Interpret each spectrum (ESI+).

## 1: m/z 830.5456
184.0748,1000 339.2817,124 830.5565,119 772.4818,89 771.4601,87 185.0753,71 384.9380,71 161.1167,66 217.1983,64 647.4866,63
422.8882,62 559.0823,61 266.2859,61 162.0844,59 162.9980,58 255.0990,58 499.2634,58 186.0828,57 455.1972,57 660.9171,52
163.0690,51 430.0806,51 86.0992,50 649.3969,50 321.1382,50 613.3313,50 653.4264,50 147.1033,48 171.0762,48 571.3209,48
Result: Ion formula probably C44H81NO11P+. tR 456 s.
Annotated peaks: m/z 161.1167 C8H17O3+; m/z 255.0990 C9H20O6P+; m/z 266.2859 C18H36N+; m/z 455.1972 C26H32O5P+; m/z 571.3209 C26H52O11P+; m/z 647.4866 C39H67O7+ (loss of C5H14NO4P); m/z 772.4818 C40H71NO11P+ (loss of C4H10); m/z 830.5565 precursor

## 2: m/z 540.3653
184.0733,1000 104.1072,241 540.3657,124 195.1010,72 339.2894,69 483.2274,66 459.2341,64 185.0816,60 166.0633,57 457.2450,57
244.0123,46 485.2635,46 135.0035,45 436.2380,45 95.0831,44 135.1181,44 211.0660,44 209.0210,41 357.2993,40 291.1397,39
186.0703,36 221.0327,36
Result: A weak lead: LPC 18:0;O, C26H54NO8P, [M+H]+. This scan alone may not settle the call. tR 401 s.
Annotated peaks: m/z 104.1072 C5H14NO+; m/z 135.1181 C10H15+; m/z 166.0633 C5H13NO3P+; m/z 185.0816 C9H13O4+; m/z 195.1010 C11H15O3+; m/z 209.0210 C6H10O6P+; m/z 339.2894 C21H39O3+; m/z 357.2993 C21H41O4+ (loss of C5H14NO4P); m/z 540.3657 precursor

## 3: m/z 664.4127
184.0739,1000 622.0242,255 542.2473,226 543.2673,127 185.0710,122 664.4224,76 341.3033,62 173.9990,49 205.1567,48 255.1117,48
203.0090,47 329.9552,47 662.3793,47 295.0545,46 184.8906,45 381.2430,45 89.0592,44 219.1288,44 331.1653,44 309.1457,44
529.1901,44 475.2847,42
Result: C33H63NO10P+; most likely C33H62NO10P as [M+H]+. No structure assigned. tR 456 s.
Annotated peaks: m/z 89.0592 C4H9O2+; m/z 309.1457 C13H26O6P+; m/z 331.1653 C16H28O5P+; m/z 341.3033 C21H41O3+; m/z 475.2847 C24H44O7P+ (loss of C9H19NO3); m/z 664.4224 precursor

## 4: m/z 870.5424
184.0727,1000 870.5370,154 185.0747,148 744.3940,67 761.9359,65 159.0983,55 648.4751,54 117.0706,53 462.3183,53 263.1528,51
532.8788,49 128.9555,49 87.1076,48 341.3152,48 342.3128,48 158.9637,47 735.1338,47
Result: Ion formula probably C46H81NO12P+. tR 458 s.
Annotated peaks: m/z 117.0706 C9H9+; m/z 462.3183 C34H40N+; m/z 648.4751 C38H67NO5P+

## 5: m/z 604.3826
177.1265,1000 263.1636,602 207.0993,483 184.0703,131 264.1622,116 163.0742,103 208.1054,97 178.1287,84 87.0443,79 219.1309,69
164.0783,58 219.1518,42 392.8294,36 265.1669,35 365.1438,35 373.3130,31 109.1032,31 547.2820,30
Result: Likely Cc1cc(CCC(=O)OCCOCCOCCOC(=O)CCc2cc(C)c(O)c(C(C)(C)C)c2)cc(C(C)(C)C)c1O or a close isomer (C34H50O8, [M+NH4]+). This scan alone may not settle the call. tR 461 s.
Chance of each structure for C34H50O8 [M+NH4]+: Cc1cc(CCC(=O)OCCOCCOCCOC(=O)CCc2cc(C)c(O)c(C(C)(C)C)c2)cc(C(C)(C)C)c1O: 38%; Cc1cc(O)c(C(C)(C)C)cc1CCC(=O)OCCOCCOCCOC(=O)CCc1cc(C(C)(C)C)c(O)cc1C: 3%; Cc1cc(O)c(C(C)(C)C)cc1CCC(=O)OCCOCCOCCOC(=O)CCc1cc(C)c(O)c(C(C)(C)C)c1: 3%; other: 56%
Annotated peaks: m/z 87.0443 C4H7O2+; m/z 177.1265 C12H17O+; m/z 263.1636 C16H23O3+

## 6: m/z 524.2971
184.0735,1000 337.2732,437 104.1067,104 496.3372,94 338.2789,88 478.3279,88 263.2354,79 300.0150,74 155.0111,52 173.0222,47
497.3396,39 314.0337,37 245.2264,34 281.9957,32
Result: A weak lead: LPS 18:1, C24H46NO9P, [M+H]+. tR 397 s.
Annotated peaks: m/z 104.1067 C5H14NO+; m/z 155.0111 C3H8O5P+; m/z 173.0222 C3H10O6P+; m/z 263.2354 C18H31O+; m/z 337.2732 C21H37O3+ (loss of C3H10NO6P)

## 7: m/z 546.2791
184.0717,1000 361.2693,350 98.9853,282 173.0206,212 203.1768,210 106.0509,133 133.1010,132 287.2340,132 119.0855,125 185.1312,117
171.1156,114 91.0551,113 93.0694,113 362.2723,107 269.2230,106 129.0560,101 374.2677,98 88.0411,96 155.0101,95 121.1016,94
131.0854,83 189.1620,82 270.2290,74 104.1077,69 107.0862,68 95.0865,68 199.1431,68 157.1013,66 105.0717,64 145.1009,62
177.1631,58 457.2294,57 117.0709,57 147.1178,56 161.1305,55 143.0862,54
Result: The ion is C26H45NO9P+. tR 393 s.

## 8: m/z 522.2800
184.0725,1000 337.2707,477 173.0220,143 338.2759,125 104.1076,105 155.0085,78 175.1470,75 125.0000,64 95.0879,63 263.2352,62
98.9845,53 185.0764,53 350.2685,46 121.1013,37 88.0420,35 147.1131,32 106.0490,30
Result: A weak lead: LPS 18:2, C24H44NO9P, [M+H]+. tR 392 s.
Annotated peaks: m/z 98.9845 H4O4P+; m/z 104.1076 C5H14NO+; m/z 125.0000 C2H6O4P+; m/z 173.0220 C3H10O6P+; m/z 175.1470 C13H19+; m/z 350.2685 C21H36NO3+ (loss of C3H9O6P)

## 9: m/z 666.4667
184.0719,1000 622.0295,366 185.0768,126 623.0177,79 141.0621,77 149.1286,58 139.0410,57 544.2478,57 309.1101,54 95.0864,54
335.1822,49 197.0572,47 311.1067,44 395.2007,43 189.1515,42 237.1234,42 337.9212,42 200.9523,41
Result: Ion formula probably C34H69NO9P+. tR 474 s.
Annotated peaks: m/z 95.0864 C7H11+; m/z 197.0572 C6H14O5P+; m/z 309.1101 C12H22O7P+

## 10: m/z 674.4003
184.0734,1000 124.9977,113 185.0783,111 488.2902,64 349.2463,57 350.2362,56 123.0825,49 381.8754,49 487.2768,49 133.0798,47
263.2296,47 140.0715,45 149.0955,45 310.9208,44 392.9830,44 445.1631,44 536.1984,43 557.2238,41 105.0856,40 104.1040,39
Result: Ion formula probably C32H62NNaO10P+. This scan alone may not settle the call. tR 432 s.
Annotated peaks: m/z 140.0715 C7H10NO2+; m/z 149.0955 C10H13O+; m/z 445.1631 C18H31NaO9P+

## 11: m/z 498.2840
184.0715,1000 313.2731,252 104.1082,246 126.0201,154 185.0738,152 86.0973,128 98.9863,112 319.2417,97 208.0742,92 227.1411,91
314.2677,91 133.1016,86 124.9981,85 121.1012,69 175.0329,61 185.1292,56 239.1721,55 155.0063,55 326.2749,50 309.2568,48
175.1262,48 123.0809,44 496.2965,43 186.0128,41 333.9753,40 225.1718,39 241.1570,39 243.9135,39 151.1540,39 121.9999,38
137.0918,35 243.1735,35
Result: Ion formula probably C22H45NO9P+. This scan alone may not settle the call. tR 411 s.

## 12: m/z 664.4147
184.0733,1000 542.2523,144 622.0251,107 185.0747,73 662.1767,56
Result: C33H63NO10P+; most likely C33H62NO10P as [M+H]+. No structure assigned. Class: Glycerophospholipids. tR 481 s.

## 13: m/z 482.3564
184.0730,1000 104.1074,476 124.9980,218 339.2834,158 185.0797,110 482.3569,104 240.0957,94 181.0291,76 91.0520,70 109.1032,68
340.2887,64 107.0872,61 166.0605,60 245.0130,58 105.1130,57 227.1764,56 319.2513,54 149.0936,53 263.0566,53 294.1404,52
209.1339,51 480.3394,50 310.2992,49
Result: Probably LPC O-16:0, C24H52NO6P, as [M+H]+. tR 406 s.
Annotated peaks: m/z 104.1074 C5H14NO+; m/z 209.1339 C16H17+; m/z 482.3569 precursor

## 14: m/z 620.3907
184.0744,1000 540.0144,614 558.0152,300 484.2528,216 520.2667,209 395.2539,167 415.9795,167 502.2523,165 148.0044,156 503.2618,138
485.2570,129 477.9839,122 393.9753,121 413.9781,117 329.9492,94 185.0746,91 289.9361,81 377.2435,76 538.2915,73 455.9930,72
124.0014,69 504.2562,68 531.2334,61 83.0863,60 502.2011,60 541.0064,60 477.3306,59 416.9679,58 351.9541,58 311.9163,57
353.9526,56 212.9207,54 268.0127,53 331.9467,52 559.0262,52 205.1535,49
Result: Ion formula probably C31H59NO9P+. Some main peaks are unassigned, so the spectrum may be mixed. tR 430 s.

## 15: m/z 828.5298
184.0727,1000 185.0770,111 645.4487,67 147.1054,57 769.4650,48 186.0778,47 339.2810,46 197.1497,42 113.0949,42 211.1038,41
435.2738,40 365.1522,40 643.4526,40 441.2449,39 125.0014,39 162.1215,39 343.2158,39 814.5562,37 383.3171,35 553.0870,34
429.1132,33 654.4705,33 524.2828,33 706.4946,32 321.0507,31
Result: Ion formula probably C44H79NO11P+. This scan alone may not settle the call. tR 481 s.
Chance of each structure for C44H78NO11P [M+H]+: CCCCCC=CCC1C(=CC2OC2CCCC(=O)OC(COC(=O)CCCCCCCCCCCCCCC)COP(=O)([O-])OCC[N+](C)(C)C)C(=O)CC1O: 24%; CCC=CCC(O)C=CC1C2CC(OO2)C1CC=CCCCC(=O)OC(COC(=O)CCCCCCCCCCCCCCC)COP(=O)([O-])OCC[N+](C)(C)C: 3%; other: 73%
Annotated peaks: m/z 435.2738 C25H39O6+; m/z 769.4650 C41H70O11P+ (loss of C3H9N)

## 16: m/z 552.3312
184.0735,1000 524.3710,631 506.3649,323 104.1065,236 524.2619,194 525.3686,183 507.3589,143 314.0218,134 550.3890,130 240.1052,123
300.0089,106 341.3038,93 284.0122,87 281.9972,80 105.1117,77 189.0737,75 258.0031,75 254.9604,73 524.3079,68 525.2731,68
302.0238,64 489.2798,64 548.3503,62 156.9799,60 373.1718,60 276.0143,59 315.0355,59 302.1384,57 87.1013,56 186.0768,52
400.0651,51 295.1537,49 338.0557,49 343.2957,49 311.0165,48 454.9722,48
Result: Ion formula probably C26H51NO9P+. This scan alone may not settle the call. Some main peaks are unassigned, so the spectrum may be mixed. tR 435 s.

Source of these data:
Sample origin: Mus musculus
Acquired on: maXis 4G
Run details: extract: methanol-water (7:3); treatment: vehicle; material: blood
Data set: Bile acids gavage experiment
